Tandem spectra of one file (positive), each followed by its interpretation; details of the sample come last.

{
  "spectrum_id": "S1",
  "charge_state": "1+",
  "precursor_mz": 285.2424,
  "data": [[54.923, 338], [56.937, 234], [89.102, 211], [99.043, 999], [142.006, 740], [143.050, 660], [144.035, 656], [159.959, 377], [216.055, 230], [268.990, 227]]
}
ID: Ion formula probably C17H33O3+. Much of the strong signal is not assigned to this ion. Elutes at 1.3 min.

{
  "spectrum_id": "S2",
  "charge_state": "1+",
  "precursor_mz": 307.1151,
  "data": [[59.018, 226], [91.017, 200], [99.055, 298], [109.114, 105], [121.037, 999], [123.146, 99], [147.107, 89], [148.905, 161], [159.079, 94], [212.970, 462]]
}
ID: Ion formula probably C14H20NaO6+. Another ion of the same compound would help confirm this. Much of the strong signal is not assigned to this ion. Elutes at 1.3 min.

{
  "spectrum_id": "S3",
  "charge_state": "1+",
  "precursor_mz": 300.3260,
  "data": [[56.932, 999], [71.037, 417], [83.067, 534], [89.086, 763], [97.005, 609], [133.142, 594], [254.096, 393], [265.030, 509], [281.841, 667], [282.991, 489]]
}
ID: Ion formula probably C19H42NO+. Much of the strong signal is not assigned to this ion. Elutes at 1.3 min.

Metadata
Species: Homo sapiens
Instrument: Orbitrap Eclipse
Method: MS/MS in quadrupole linear ion trap
Material: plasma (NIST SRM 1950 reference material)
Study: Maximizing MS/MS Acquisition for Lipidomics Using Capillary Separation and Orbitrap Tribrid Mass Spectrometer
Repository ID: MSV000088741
